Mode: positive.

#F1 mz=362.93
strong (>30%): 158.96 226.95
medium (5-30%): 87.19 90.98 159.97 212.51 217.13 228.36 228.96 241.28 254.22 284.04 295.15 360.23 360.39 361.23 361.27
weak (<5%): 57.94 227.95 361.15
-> Likely inorganic or metal-containing ion. A better scan would help confirm this. Confidence 0.59. Retention time: 11.8 min.

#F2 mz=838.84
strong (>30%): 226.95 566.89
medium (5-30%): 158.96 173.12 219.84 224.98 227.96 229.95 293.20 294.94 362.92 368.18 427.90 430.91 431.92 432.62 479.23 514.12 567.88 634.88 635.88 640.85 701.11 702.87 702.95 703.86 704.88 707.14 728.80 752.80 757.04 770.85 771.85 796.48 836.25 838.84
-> Reads as salt cluster ion (C12H8O20F6Na11+). A better scan would help confirm this. Confidence 0.72. Retention time: 10.7 min.

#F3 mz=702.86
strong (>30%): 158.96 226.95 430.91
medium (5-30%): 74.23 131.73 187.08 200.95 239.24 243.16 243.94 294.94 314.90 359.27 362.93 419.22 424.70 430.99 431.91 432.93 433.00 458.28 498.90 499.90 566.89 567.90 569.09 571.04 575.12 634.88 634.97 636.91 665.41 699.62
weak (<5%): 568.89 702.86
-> Reads as salt cluster ion (C10H6O16F6Na9+). A better scan would help confirm this. Confidence 0.89. Retention time: 11.4 min.

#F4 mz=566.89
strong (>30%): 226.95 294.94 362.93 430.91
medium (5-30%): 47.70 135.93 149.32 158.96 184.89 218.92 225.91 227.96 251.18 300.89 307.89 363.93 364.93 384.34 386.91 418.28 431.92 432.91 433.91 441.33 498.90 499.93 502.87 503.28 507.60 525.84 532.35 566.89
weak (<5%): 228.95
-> Likely inorganic or metal-containing ion. A better scan would help confirm this. Confidence 0.57. Retention time: 10.9 min.

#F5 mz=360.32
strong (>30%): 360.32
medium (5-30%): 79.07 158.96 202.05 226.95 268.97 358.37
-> Best ion formula, uncertain: C22H43NNaO+. Another ion of the same compound would help confirm this. Retention time: 10.5 min.

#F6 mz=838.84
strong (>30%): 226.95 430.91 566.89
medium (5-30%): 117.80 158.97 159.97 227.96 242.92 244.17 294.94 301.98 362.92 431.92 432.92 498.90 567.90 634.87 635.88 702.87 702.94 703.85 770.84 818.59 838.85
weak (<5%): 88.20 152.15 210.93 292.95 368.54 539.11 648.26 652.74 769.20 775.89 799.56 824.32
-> Reads as salt cluster ion (C12H8O20F6Na11+). A better scan would help confirm this. Confidence 0.72. Retention time: 11.7 min.

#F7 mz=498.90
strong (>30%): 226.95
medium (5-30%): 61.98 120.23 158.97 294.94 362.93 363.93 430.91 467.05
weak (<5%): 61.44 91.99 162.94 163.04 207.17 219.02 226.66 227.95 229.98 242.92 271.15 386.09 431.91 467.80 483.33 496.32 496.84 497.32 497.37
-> Likely inorganic or metal-containing ion. A better scan would help confirm this. Confidence 0.53. Retention time: 10.9 min.

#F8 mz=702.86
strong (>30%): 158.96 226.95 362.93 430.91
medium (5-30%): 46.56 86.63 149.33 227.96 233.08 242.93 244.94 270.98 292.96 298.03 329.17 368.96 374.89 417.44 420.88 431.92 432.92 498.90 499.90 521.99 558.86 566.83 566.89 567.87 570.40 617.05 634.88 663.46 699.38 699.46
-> Reads as salt cluster ion (C10H6O16F6Na9+). A better scan would help confirm this. Confidence 0.88. Retention time: 10.9 min.

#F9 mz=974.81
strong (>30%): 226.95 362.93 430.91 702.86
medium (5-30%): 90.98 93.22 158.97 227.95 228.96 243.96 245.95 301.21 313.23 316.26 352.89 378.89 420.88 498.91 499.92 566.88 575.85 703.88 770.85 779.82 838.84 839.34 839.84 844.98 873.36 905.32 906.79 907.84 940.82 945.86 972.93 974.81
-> Best ion formula, uncertain: C63H108NO6+. A better scan would help confirm this. Retention time: 11.5 min.

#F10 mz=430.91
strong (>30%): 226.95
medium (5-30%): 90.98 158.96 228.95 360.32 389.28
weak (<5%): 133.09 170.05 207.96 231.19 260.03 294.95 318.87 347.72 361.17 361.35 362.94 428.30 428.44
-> Likely inorganic or metal-containing ion. A better scan would help confirm this. Confidence 0.60. Retention time: 10.5 min.

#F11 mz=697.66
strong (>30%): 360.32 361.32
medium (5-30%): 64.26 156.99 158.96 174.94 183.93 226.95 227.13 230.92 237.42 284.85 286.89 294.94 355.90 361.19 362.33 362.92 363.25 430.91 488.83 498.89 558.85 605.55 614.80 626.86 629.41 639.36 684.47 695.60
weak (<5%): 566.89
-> The ion is C44H86N2NaO2+. A better scan would help confirm this. Retention time: 10.5 min.

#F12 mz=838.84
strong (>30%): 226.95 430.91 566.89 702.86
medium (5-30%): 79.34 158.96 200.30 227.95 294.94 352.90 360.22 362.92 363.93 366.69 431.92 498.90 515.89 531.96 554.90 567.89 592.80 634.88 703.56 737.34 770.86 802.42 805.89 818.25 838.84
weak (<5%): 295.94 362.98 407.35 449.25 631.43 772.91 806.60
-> Reads as salt cluster ion (C12H8O20F6Na11+). A better scan would help confirm this. Confidence 0.71. Retention time: 11.2 min.

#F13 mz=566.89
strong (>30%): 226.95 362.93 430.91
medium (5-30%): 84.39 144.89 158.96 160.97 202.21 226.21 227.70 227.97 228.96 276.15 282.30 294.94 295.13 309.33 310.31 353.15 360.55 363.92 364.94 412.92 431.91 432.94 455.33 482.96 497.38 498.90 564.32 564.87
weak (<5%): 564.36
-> Likely inorganic or metal-containing ion. A better scan would help confirm this. Confidence 0.69. Retention time: 11.4 min.

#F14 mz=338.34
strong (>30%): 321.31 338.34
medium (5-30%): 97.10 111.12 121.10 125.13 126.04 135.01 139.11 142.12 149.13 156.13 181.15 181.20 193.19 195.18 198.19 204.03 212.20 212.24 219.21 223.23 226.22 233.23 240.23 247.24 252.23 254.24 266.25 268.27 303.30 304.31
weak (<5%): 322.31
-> The ion is C22H44NO+. A better scan would help confirm this. Retention time: 10.4 min.

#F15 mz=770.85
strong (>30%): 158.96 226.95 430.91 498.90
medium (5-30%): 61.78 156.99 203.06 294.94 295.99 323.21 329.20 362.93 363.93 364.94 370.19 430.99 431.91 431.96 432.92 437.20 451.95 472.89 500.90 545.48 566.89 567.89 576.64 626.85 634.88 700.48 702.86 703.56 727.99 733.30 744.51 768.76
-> Reads as salt cluster ion (C11H7O18F6Na10+). A better scan would help confirm this. Confidence 0.87. Retention time: 11.4 min.

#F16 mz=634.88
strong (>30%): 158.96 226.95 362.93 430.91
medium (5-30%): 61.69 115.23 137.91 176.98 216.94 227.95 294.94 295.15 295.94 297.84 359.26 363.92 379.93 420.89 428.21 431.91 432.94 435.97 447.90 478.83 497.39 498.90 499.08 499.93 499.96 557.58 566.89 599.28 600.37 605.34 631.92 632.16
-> Likely inorganic or metal-containing ion. A better scan would help confirm this. Confidence 0.74. Retention time: 11.4 min.

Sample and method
MS platform: maXis
Study design: A reference library of FDA-approved and NIH clinical collection drugs dissolved in DMSO was analysed by LC-MS/MS to build spectral library entries. Each run holds pooled compounds from plate wells, so there is no biological comparison.
Preparation in this study: Compounds in DMSO at 10 mM, pooled from plate wells, analysed by LC-MS/MS on a maXis qTOF.
Source collection: NIH clinical collection plate
Run type: standard
Extract: DMSO
Material: pooled drug library compounds in DMSO
Dataset: FDA(Selleckchemicals) NIHcollectionIandII
Accession: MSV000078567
